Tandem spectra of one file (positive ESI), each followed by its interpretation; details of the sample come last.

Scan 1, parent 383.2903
67.0550=5 C5H7+; 69.0341=7 C4H5O+; 69.0705=7 C5H9+; 74.0970=21 C4H12N+; 81.0704=9 C6H9+; 83.0862=8 C6H11+; 93.0703=8 C7H9+; 95.0858=7 C7H11+; 105.0698=8 C8H9+; 107.0857=8 C8H11+; 119.0854=7 C9H11+; 121.1020=8 C9H13+; 131.0856=5 C10H11+; 135.0806=5 C9H11O+; 147.0800=5 C10H11O+; 147.1163=8 C11H15+; 161.0966=6 C11H13O+; 168.1384=12 C10H18NO+; 173.1325=5 C13H17+; 182.1540=100 C11H20NO+; 187.1118=5 C13H15O+; 196.1691=11; 199.1810=29 C11H23N2O+; 210.1846=23; 211.1473=5; 217.8027=21; 303.3135=6; 303.3772=5
Best ion formula, uncertain: C21H39N2O4+. Estimated probability 0.82. Eluted at 8.1 min.

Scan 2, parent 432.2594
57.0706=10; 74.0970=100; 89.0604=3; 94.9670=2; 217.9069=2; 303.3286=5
Fragments with one fitting formula: 74.0970 C4H12N+. Candidate ion formulas, none certain: C21H38NO8+ (score 0.47, explains 58%). Eluted at 9.0 min.

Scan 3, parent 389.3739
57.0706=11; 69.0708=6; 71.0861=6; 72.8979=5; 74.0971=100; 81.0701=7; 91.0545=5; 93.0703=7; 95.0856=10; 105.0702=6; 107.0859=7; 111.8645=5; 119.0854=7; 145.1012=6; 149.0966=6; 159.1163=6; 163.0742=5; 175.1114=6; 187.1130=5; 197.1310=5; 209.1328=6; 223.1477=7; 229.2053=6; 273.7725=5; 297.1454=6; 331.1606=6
Fragments with one fitting formula: 149.0966 C10H13O+, 145.1012 C11H13+, 119.0854 C9H11+, 107.0859 C8H11+, 105.0702 C8H9+, 95.0856 C7H11+, 93.0703 C7H9+, 91.0545 C7H7+, 81.0701 C6H9+, 74.0971 C4H12N+, 71.0861 C5H11+. Candidate ion formulas, none certain: C22H49N2O3+ (score 0.44, explains 61%). Eluted at 9.0 min.

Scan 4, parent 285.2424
55.0549=8 C4H7+; 57.0342=43 C3H5O+; 57.0706=100 C4H9+; 67.0549=19 C5H7+; 69.0704=26 C5H9+; 71.0862=80 C5H11+; 81.0702=26 C6H9+; 83.0860=14 C6H11+; 85.1018=40 C6H13+; 93.0705=11 C7H9+; 95.0860=37 C7H11+; 97.1020=8 C7H13+; 109.1014=24 C8H13+; 119.0855=12 C9H11+; 131.0857=10 C10H11+; 143.0858=8; 169.1017=10; 183.1173=11; 195.1176=9; 197.0972=9; 197.1328=11; 211.2056=8 C14H27O+ loss of C3H6O2; 225.1268=14; 229.2171=9 C14H29O2+ loss of C3H4O; 239.1791=10; 243.1384=9; 267.1381=9; 285.2425=48 C17H33O3+ (precursor)
Ion C17H33O3+, likely [M+H-H2O]+ of C17H34O4; structure open. Estimated probability 0.82. Eluted at 9.0 min.

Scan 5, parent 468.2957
57.0707=13 C4H9+; 71.0497=4; 74.0971=100 C4H12N+; 88.1175=3; 121.1022=4 C9H13+; 161.0979=4; 220.8579=11; 240.2773=4
Best ion formula, uncertain: C25H42NO7+. Estimated probability 0.73. Eluted at 8.3 min.

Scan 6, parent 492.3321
57.0706=11 C4H9+; 58.0658=11 C3H8N+; 74.0971=100 C4H12N+; 79.0546=6 C6H7+; 100.1121=5 C6H14N+; 109.1012=7 C8H13+; 218.7641=8; 236.1498=8 C10H22NO5+; 255.9289=6; 492.3328=54 C28H46NO6+ (precursor)
A weak lead: LDGTS 18:5, C28H45NO6, [M+H]+. Estimated probability 0.53. Eluted at 8.2 min.

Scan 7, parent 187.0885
55.9351=48; 72.9377=13; 81.0705=17 C6H9+; 90.9482=17; 93.0701=10 C7H9+ loss of C3H7ClO; 95.0493=9 C6H7O+ loss of C4H9Cl; 105.9350=22; 107.0856=12 C8H11+ loss of C2H5ClO; 109.0651=93 C7H9O+ loss of C3H7Cl; 109.1015=54 C8H13+ loss of C2H3ClO; 113.9642=17; 118.9428=9; 123.1169=39 C9H15+ loss of CHClO; 123.9458=17; 128.9509=22; 131.0857=16; 133.1015=18 C10H13+ loss of H3ClO; 135.9454=10; 136.9535=12; 145.1012=26; 146.9615=15; 151.1118=100 C10H15O+ loss of HCl; 159.0803=13; 159.1170=20; 163.9398=18; 172.0882=11; 181.9511=23; 187.0885=72 C10H16ClO+ (precursor)
Best ion formula, uncertain: C10H16ClO+. Estimated probability 0.84. Eluted at 7.4 min.
Chance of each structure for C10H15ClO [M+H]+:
- 6-(2-chloropropan-2-yl)-3-methylcyclohex-2-en-1-one, CC1=CC(=O)C(C(C)(C)Cl)CC1 (0.09)
- 2,2,4-trimethylcyclohex-3-ene-1-carbonyl chloride, CC1=CC(C)(C)C(C(=O)Cl)CC1 (0.07)
- 5-(2-chloropropan-2-yl)-2-methylcyclohex-2-en-1-one, CC1=CCC(C(C)(C)Cl)CC1=O (0.06)
- 1-chloro-3,3-dimethylbicyclo[2.2.2]octan-2-one, CC1(C)C(=O)C2(Cl)CCC1CC2 (0.04)
- none of these (0.74)

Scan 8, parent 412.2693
57.0705=11 C4H9+; 59.0499=16 C3H7O+; 74.0971=100 C4H12N+; 82.0771=4; 104.0954=4; 105.0702=4; 298.6973=4
Best ion formula, uncertain: C22H38NO6+. Estimated probability 0.73. Eluted at 8.2 min.

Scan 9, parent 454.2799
57.0707=11 C4H9+; 65.0520=2; 74.0970=100 C4H12N+; 81.0707=3; 91.0547=6 C7H7+; 133.1016=4; 135.1802=3; 245.0188=3; 246.0288=11; 316.3583=3; 368.3165=3
Best ion formula, uncertain: C24H40NO7+. Estimated probability 0.52. Eluted at 7.5 min.

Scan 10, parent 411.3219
52.9086=4; 67.0549=4 C5H7+; 69.0706=5 C5H9+; 71.0495=4; 74.0970=27 C4H12N+; 75.1004=4; 81.0702=7 C6H9+; 83.0856=5 C6H11+; 93.0706=5 C7H9+; 95.0858=9 C7H11+; 99.0444=4; 107.0854=6 C8H11+; 109.1013=5 C8H13+; 119.0855=4 C9H11+; 121.1018=4; 133.1007=5 C10H13+; 145.1019=4; 159.0823=4; 159.1158=6; 182.1536=10 C11H20NO+; 184.1334=6 C10H18NO2+; 187.0754=5 C12H11O2+; 209.2018=5 C13H25N2+; 210.1853=100 C13H24NO+; 227.2124=17 C13H27N2O+; 269.7848=4; 375.2996=6
Best ion formula, uncertain: C23H43N2O4+. Estimated probability 0.84. Eluted at 8.5 min.

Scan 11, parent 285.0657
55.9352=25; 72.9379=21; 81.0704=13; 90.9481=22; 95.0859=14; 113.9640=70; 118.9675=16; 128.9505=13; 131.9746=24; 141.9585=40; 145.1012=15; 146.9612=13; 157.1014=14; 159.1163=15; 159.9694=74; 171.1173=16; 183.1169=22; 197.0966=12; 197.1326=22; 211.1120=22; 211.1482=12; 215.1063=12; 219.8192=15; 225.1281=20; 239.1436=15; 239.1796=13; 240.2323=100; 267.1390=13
Fragments with one fitting formula: 95.0859 C7H11+, 81.0704 C6H9+. Eluted at 7.5 min.

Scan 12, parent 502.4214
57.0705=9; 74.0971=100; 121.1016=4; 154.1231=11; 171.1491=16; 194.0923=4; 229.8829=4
Fragments with one fitting formula: 154.1231 C9H16NO+, 74.0971 C4H12N+. Eluted at 8.1 min.

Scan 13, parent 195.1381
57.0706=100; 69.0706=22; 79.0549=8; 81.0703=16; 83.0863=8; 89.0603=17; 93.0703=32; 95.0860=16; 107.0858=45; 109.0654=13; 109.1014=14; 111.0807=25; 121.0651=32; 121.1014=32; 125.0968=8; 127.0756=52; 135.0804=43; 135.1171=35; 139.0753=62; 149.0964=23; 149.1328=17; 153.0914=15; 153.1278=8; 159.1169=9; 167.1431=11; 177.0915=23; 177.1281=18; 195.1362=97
Neutral losses: C2H6O to 149.0964, C4H8 to 139.0753, C2H4O2 to 135.1171, C5H8 to 127.0756. Fragments with one fitting formula: 167.1431 C11H19O+, 153.1278 C10H17O+, 153.0914 C9H13O2+, 149.1328 C11H17+, 149.0964 C10H13O+, 135.1171 C10H15+, 135.0804 C9H11O+, 127.0756 C7H11O2+, 125.0968 C8H13O+, 121.1014 C9H13+, 121.0651 C8H9O+, 111.0807 C7H11O+, 109.1014 C8H13+, 109.0654 C7H9O+, 107.0858 C8H11+, 95.0860 C7H11+, 93.0703 C7H9+, 89.0603 C4H9O2+, 81.0703 C6H9+, 79.0549 C6H7+. Eluted at 7.9 min.

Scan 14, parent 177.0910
55.9350=5; 59.0498=4; 69.0703=5 C5H9+; 79.0547=4 C6H7+ loss of C5H6O2; 81.0704=4; 91.0549=12 C7H7+ loss of C4H6O2; 93.0703=16 C7H9+ loss of C4H4O2; 95.0858=6 C7H11+ loss of C4H2O2; 105.0700=13 C8H9+ loss of C3H4O2; 107.0859=20 C8H11+ loss of C3H2O2; 117.0700=7 C9H9+ loss of C2H4O2; 119.0857=7 C9H11+ loss of C2H2O2; 121.0651=17 C8H9O+ loss of C3H4O; 121.1013=20 C9H13+ loss of C2O2; 128.9507=10; 131.0857=52 C10H11+ loss of CH2O2; 133.1010=6 C10H13+ loss of CO2; 135.0808=11 C9H11O+ loss of C2H2O; 135.1168=9; 135.9457=5; 146.9612=7; 149.0595=7 C9H9O2+ loss of C2H4; 149.0959=18 C10H13O+ loss of CO; 149.1328=4; 153.9369=5; 159.0804=100 C11H11O+ loss of H2O; 159.1169=11; 177.0909=73 C11H13O2+ (precursor)
The ion is C11H13O2+. A better scan would help confirm this. Estimated probability 0.98. Eluted at 7.4 min.

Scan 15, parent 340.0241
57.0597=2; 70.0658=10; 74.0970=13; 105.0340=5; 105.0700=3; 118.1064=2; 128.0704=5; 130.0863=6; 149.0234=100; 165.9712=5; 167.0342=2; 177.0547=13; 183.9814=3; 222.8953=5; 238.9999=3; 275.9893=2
Fragments with one fitting formula: 149.0234 C8H5O3+, 130.0863 C6H12NO2+, 74.0970 C4H12N+. Eluted at 8.2 min.

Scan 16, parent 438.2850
52.9950=2; 57.0706=12 C4H9+; 61.0108=2; 74.0970=100 C4H12N+; 95.0497=2; 119.0855=3; 218.0990=4; 218.1245=6; 303.3312=3; 406.2760=26
Best ion formula, uncertain: C24H40NO6+. Estimated probability 0.55. Eluted at 7.4 min.

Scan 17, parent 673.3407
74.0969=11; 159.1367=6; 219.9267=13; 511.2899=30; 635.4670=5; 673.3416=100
The ion is C31H54NaO14+. Another ion of the same compound would help confirm this. Eluted at 8.8 min.

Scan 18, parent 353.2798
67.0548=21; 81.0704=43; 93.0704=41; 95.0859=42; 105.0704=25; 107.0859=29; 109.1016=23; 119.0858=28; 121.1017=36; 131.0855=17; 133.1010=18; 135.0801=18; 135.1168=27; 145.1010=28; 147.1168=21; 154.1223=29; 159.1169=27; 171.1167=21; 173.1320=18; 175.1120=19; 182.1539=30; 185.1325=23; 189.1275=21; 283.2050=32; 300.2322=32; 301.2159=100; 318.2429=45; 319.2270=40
Neutral losses: H2O + NH3 to 318.2429. Fragments with one fitting formula: 159.1169 C12H15+, 147.1168 C11H15+, 135.1168 C10H15+, 131.0855 C10H11+, 121.1017 C9H13+, 119.0858 C9H11+, 109.1016 C8H13+, 107.0859 C8H11+, 105.0704 C8H9+, 95.0859 C7H11+, 93.0704 C7H9+, 81.0704 C6H9+, 67.0548 C5H7+. Eluted at 7.5 min.

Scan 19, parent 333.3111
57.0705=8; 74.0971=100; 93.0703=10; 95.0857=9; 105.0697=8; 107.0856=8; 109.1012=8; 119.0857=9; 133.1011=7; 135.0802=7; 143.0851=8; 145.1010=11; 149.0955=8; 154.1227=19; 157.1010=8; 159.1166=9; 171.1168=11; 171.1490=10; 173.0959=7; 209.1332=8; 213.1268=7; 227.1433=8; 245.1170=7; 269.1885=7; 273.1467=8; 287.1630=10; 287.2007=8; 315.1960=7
Fragments with one fitting formula: 133.1011 C10H13+, 119.0857 C9H11+, 109.1012 C8H13+, 107.0856 C8H11+, 95.0857 C7H11+, 93.0703 C7H9+, 74.0971 C4H12N+, 57.0705 C4H9+. Candidate ion formulas, none certain: C18H41N2O3+ (score 0.33, explains 47%). Eluted at 7.9 min.

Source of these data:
Source given for the study: environmental samples
Mass spectrometer: Q Exactive HF
Preparation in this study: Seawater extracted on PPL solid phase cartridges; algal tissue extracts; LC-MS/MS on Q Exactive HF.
Sample: setting: kelp forest site 2; material: seawater dissolved organic matter; extract: PPL solid phase extraction; water position: Mid_water
Dataset: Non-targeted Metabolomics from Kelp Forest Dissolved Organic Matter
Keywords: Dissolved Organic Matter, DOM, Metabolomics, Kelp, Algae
